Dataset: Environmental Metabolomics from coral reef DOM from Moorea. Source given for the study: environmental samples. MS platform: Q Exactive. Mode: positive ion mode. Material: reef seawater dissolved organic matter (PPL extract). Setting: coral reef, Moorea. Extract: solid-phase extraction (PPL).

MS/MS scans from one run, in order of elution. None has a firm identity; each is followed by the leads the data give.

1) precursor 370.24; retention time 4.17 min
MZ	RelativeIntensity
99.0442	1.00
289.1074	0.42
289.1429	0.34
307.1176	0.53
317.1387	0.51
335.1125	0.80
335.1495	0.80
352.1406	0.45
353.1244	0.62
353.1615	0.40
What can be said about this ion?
Small ions: 99.0442 C5H7O2+.

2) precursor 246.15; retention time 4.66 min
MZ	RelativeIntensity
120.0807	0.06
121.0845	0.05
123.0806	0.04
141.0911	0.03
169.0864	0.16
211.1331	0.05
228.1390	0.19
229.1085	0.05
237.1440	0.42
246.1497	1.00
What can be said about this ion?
Small ions: 141.0911 C8H13O2+, 123.0806 C8H11O+, 120.0807 C8H10N+.

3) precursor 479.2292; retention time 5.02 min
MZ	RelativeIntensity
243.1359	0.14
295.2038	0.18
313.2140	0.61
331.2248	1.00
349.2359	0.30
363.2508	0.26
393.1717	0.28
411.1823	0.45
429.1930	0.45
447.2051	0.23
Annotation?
No confident match or formula.

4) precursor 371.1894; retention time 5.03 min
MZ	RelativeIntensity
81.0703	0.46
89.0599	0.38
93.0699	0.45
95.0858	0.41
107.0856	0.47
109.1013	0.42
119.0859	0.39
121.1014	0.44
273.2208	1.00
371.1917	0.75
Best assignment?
Small ions: 121.1014 C9H13+, 119.0859 C9H11+, 109.1013 C8H13+, 107.0856 C8H11+, 95.0858 C7H11+, 93.0699 C7H9+, 89.0599 C4H9O2+, 81.0703 C6H9+. Commonly read as 89.0599 (polyethylene glycol unit), though other structures fit.

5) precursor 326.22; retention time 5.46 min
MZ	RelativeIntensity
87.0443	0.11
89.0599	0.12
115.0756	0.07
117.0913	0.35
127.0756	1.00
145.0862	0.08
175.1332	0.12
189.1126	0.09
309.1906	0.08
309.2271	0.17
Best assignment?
Small ions: 117.0913 C6H13O2+, 115.0756 C6H11O2+, 89.0599 C4H9O2+, 87.0443 C4H7O2+.

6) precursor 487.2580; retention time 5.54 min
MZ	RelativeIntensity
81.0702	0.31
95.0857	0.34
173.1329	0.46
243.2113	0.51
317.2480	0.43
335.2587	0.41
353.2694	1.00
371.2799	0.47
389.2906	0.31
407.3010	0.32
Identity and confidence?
Small ions: 173.1329 C13H17+, 95.0857 C7H11+, 81.0702 C6H9+.

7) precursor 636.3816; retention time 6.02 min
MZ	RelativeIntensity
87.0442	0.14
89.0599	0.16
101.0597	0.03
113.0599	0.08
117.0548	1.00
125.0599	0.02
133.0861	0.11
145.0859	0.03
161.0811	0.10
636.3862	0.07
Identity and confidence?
Small ions: 161.0811 C7H13O4+, 133.0861 C6H13O3+, 117.0548 C5H9O3+, 113.0599 C6H9O2+, 89.0599 C4H9O2+, 87.0442 C4H7O2+. Commonly read as 89.0599 (polyethylene glycol unit), though other structures fit.

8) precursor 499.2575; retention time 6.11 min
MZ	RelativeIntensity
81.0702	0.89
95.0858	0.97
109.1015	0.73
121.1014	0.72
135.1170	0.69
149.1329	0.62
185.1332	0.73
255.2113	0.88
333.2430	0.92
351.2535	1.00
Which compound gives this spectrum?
Small ions: 149.1329 C11H17+, 135.1170 C10H15+, 121.1014 C9H13+, 109.1015 C8H13+, 95.0858 C7H11+, 81.0702 C6H9+.

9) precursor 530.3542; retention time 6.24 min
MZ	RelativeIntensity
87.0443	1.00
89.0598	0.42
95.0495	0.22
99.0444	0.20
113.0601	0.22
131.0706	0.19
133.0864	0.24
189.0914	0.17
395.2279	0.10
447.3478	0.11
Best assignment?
Small ions: 133.0864 C6H13O3+, 131.0706 C6H11O3+, 113.0601 C6H9O2+, 99.0444 C5H7O2+, 95.0495 C6H7O+, 89.0598 C4H9O2+, 87.0443 C4H7O2+. Commonly read as 133.0864 (polyethylene glycol unit), 89.0598 (polyethylene glycol unit), though other structures fit.

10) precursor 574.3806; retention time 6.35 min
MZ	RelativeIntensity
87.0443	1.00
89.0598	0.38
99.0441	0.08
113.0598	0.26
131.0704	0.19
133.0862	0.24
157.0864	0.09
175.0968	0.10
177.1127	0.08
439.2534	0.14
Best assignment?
Small ions: 157.0864 C8H13O3+, 133.0862 C6H13O3+, 131.0704 C6H11O3+, 113.0598 C6H9O2+, 99.0441 C5H7O2+, 89.0598 C4H9O2+, 87.0443 C4H7O2+. Commonly read as 133.0862 (polyethylene glycol unit), 89.0598 (polyethylene glycol unit), though other structures fit.

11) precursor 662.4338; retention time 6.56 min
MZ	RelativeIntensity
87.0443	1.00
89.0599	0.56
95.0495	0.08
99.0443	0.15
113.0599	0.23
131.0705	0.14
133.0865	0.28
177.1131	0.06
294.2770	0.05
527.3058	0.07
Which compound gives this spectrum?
Small ions: 133.0865 C6H13O3+, 131.0705 C6H11O3+, 113.0599 C6H9O2+, 99.0443 C5H7O2+, 95.0495 C6H7O+, 89.0599 C4H9O2+, 87.0443 C4H7O2+. Commonly read as 133.0865 (polyethylene glycol unit), 89.0599 (polyethylene glycol unit), though other structures fit.

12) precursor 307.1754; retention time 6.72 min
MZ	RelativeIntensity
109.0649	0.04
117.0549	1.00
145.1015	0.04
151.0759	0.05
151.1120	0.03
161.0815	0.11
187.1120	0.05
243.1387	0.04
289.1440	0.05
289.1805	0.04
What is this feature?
Small ions: 161.0815 C7H13O4+, 117.0549 C5H9O3+.

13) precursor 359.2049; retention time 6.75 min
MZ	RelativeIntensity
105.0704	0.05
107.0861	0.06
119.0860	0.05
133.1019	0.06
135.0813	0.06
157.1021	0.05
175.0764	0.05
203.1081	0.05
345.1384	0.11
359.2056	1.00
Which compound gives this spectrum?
Small ions: 157.1021 C12H13+, 133.1019 C10H13+, 119.0860 C9H11+, 107.0861 C8H11+, 105.0704 C8H9+.

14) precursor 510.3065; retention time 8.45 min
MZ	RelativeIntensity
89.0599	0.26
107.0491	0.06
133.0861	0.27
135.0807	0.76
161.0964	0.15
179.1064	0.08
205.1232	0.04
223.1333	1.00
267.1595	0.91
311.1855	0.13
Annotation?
Small ions: 135.0807 C9H11O+, 133.0861 C6H13O3+, 107.0491 C7H7O+, 89.0599 C4H9O2+. Commonly read as 133.0861 (polyethylene glycol unit), 89.0599 (polyethylene glycol unit), though other structures fit.

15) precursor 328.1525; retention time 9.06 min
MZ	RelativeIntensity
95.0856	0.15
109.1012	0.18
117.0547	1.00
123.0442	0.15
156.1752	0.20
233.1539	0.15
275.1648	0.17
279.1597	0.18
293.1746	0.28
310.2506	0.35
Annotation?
Small ions: 156.1752 C10H22N+, 123.0442 C7H7O2+, 117.0547 C5H9O3+, 109.1012 C8H13+, 95.0856 C7H11+.
